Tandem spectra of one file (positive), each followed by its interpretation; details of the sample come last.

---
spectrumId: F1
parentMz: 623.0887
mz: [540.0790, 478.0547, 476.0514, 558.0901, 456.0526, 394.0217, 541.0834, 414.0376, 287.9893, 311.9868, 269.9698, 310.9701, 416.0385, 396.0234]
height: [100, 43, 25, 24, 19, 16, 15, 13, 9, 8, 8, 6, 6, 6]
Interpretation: Tentative formulas, best first: C18H29N2O18P2+ (100% of fragment height). Observed at 792 s.

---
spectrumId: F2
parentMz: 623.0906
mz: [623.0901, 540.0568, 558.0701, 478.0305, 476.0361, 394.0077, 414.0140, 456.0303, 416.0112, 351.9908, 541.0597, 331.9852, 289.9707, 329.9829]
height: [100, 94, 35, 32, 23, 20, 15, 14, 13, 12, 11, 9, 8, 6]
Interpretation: Tentative formulas, best first: C23H27O18S+ (100% of fragment height). Observed at 859 s.

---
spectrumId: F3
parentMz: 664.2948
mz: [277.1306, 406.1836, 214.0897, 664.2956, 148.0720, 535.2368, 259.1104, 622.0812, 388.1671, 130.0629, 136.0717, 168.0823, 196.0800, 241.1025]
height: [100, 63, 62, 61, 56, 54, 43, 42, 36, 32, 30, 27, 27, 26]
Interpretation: Tentative formulas, best first: C31H47NNaO13+ (94% of fragment height). Observed at 1101 s.

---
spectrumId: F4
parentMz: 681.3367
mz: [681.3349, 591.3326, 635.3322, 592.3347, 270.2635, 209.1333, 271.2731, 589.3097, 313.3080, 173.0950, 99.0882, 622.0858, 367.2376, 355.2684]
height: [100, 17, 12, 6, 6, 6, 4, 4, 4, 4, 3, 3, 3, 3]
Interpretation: Losses from the precursor: CH2O2 to 635.3322. Tentative formulas, best first: C37H49N2O10+ (91% of fragment height). Observed at 1149 s.

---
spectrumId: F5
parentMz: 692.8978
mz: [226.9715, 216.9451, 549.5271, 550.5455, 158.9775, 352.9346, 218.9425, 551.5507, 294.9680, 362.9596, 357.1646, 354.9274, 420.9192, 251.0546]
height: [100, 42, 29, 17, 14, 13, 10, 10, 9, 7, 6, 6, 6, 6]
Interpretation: Likely inorganic or metal-containing ion. A better scan would help confirm this. Confidence 0.74. Observed at 1224 s.

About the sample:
Study organism: Colostethus panamansis
Acquired on: maXis
Study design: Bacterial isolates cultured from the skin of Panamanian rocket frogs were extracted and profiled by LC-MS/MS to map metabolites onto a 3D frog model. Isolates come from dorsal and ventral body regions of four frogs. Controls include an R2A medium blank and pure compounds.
Medium: R2A broth
Setting: dorsal skin
Extract: ethyl acetate
Project: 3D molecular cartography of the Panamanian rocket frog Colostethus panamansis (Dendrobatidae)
